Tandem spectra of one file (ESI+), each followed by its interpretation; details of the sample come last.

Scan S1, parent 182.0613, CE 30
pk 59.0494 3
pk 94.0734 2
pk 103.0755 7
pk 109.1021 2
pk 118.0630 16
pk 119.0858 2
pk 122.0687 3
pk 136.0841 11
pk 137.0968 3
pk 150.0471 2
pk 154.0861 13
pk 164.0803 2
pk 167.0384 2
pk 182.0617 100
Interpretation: Tentatively 6-methylsulfinylhexanenitrile, C[S+]([O-])CCCCCC#N (C7H13NOS, [M+Na]+). Eluted at 1.2 min.

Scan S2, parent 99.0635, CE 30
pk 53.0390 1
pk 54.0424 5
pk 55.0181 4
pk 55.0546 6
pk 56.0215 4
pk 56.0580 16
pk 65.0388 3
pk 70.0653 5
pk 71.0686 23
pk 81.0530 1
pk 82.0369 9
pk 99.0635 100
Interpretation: Ion formula C5H8NO+; adduct and structure open. The selected precursor is its M+1 isotope peak. Eluted at 1.2 min.

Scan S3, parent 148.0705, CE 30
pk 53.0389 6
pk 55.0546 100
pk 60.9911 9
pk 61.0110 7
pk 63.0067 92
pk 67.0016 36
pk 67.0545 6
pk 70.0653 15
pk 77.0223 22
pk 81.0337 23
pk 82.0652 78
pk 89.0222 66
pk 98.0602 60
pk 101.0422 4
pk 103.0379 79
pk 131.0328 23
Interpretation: Low-mass fragments fit 82.0652 C5H8N+, 70.0653 C4H8N+. The spectrum may be mixed. Eluted at 1.2 min.

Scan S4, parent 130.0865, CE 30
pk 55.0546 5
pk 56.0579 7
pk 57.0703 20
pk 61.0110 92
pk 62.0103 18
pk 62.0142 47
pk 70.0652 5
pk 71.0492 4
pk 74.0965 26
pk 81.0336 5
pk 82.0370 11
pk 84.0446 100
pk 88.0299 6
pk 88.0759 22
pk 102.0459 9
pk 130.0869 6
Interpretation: Ion C6H12NO2+, likely [M+H]+ of C6H11NO2; structure open. Estimated probability 0.84. The spectrum may be mixed. Eluted at 1.2 min.
Fragment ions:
- 55.0546: C4H7+
- 57.0703: C4H9+
- 70.0652: C4H8N+
- 71.0492: C4H7O+
- 74.0965: C4H12N+
- 81.0336: C5H5O+
- 84.0446: C4H6NO+
- 88.0759: C4H10NO+
- 130.0869: precursor

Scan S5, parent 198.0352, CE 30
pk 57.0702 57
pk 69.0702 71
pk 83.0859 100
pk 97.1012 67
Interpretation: Tentatively 6-methylsulfinylhexanenitrile, C[S+]([O-])CCCCCC#N (C7H13NOS, [M+K]+). This ion alone may not settle the call. Estimated probability 0.53. The spectrum may be mixed. Eluted at 1.2 min.
Fragment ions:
- 57.0702: C4H9+
- 69.0702: C5H9+
- 83.0859: C6H11+
- 97.1012: C7H13+

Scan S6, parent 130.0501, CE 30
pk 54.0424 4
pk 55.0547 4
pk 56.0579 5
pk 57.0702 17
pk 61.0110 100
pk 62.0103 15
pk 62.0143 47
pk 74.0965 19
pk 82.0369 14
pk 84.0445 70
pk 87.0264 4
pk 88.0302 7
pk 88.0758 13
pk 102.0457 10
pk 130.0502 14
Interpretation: Ion C5H8NO3+, likely [M+H]+ of C5H7NO3; structure open. The spectrum may be mixed. Eluted at 1.2 min.

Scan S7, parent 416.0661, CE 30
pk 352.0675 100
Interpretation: Ion C17H22NO5S3+, likely [M+H]+ of C17H21NO5S3; structure open. Class: Benzene and substituted derivatives. Estimated probability 0.84. Eluted at 1.2 min.
Fragment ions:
- 352.0675: C16H18NO4S2+

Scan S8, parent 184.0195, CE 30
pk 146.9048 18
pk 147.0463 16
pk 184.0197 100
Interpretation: Ion formula probably C4H11NO3PS+. This scan alone may not settle the call. Eluted at 1.2 min.

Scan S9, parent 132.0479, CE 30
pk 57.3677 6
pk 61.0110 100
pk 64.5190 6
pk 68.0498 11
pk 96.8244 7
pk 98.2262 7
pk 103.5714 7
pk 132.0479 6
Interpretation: Ion C5H10NOS+, likely [M+H]+ of C5H9NOS; structure open. Estimated probability 0.90. Eluted at 1.3 min.
Chance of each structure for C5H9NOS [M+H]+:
- 0.10 3-cyanopropyl-methyl-oxidosulfanium, C[S+]([O-])CCCC#N
- 0.03 N-(methylsulfanylmethyl)prop-2-enamide, C=CC(=O)NCSC
- 0.87 none of these
Fragment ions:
- 61.0110: C2H5S+
- 68.0498: C4H6N+
- 132.0479: precursor

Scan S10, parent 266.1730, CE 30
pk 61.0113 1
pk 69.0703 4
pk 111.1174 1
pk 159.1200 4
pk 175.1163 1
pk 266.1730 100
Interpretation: Ion formula C13H25NNaO3+; adduct and structure open. This ion alone may not settle the call. Eluted at 1.3 min.

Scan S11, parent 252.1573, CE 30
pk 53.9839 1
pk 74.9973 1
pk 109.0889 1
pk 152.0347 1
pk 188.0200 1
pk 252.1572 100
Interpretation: Ion formula C12H23NNaO3+; adduct and structure open. This ion alone may not settle the call. Eluted at 1.3 min.

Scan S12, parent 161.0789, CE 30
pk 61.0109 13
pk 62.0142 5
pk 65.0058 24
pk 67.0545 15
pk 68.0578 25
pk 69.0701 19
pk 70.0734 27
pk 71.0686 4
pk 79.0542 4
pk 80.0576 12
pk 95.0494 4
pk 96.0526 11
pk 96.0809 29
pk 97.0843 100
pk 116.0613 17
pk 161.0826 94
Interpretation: Low-mass fragments fit 96.0809 C6H10N+. The spectrum may be mixed. Eluted at 1.2 min.

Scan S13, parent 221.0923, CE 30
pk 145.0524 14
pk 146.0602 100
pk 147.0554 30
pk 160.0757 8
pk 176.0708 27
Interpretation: Tentatively 2-(1-methoxy-2-oxo-3H-indol-3-yl)acetamide, CON1C(=O)C(CC(N)=O)c2ccccc21 (C11H12N2O3, [M+H]+). Estimated probability 0.56. Eluted at 1.2 min.
Chance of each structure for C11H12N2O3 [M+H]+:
- 0.56 2-(1-methoxy-2-oxo-3H-indol-3-yl)acetamide, CON1C(=O)C(CC(N)=O)c2ccccc21
- 0.44 none of these
Fragment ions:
- 145.0524: C9H7NO+•
- 146.0602: C9H8NO+
- 147.0554: C8H7N2O+
- 160.0757: C10H10NO+
- 176.0708: C10H10NO2+

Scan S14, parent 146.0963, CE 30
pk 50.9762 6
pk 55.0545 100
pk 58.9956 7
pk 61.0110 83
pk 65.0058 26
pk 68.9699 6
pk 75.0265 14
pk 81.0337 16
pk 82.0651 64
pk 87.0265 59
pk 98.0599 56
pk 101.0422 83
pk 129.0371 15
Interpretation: No annotation. The spectrum may be mixed. Eluted at 1.2 min.

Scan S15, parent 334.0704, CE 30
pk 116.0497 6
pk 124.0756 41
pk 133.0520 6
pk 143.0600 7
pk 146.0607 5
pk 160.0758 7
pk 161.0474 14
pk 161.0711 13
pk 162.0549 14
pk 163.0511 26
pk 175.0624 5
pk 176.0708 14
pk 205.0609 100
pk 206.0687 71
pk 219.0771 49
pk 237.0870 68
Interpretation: Low-mass fragments fit 124.0756 C7H10NO+, 116.0497 C8H6N+. Tentative formulas, best first: C11H16N3O7S+, score 0.13. Eluted at 1.3 min.

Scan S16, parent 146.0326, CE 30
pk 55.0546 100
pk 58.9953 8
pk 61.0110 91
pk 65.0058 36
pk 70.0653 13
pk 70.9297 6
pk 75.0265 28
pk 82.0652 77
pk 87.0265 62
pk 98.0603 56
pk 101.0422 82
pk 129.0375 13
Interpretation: Not annotated. The spectrum may be mixed. Eluted at 1.2 min.

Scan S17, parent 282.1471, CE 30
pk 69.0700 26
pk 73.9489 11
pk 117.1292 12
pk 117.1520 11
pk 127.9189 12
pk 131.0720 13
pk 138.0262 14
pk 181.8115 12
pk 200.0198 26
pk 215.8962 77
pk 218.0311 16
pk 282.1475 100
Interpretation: Ion formula C13H25KNO3+; adduct and structure open. This ion alone may not settle the call. Eluted at 1.3 min.

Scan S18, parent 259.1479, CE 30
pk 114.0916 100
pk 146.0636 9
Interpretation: Ion formula probably C12H23N2O2S+. Estimated probability 0.60. Eluted at 1.3 min.
Fragment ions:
- 114.0916: C6H12NO+
- 146.0636: C6H12NOS+

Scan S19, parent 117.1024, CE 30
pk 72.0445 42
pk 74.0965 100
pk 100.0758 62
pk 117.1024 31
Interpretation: Likely 1,1-diethylurea, CCN(CC)C(N)=O (C5H12N2O, [M+H]+). Class: Organic carbonic acids and derivatives. Estimated probability 0.75. Eluted at 1.3 min.
Chance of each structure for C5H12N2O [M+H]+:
- 0.75 1,1-diethylurea, CCN(CC)C(N)=O
- 0.25 none of these
Fragment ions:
- 72.0445: C3H6NO+
- 74.0965: C4H12N+
- 100.0758: C5H10NO+
- 117.1024: precursor

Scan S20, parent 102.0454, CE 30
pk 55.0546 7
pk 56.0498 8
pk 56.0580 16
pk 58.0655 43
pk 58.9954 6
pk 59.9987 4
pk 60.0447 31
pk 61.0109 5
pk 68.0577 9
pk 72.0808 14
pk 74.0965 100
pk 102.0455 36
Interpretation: No confident match or formula. The spectrum may be mixed. Eluted at 1.2 min.

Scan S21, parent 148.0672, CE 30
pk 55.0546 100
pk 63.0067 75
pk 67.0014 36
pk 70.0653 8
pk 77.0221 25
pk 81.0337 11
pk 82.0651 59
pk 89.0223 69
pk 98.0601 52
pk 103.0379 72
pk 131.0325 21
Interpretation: Low-mass fragments fit 70.0653 C4H8N+. The spectrum may be mixed. Eluted at 1.2 min.

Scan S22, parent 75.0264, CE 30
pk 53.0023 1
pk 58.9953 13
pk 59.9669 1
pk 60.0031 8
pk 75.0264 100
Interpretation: Ion formula C3H7S+; adduct and structure open. Possibly formed in the source. Estimated probability 0.98. Eluted at 1.2 min.
Fragment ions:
- 58.9953: C2H3S+
- 75.0264: precursor

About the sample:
Organism: Arabidopsis thaliana
Mass spectrometer: Thermo Q Exactive HF hybrid Orbitrap
Material: plant tissue
Method: HILIC amide, positive mode
Project: Arabidopsis Nit1 knockout metabolomics
Accession: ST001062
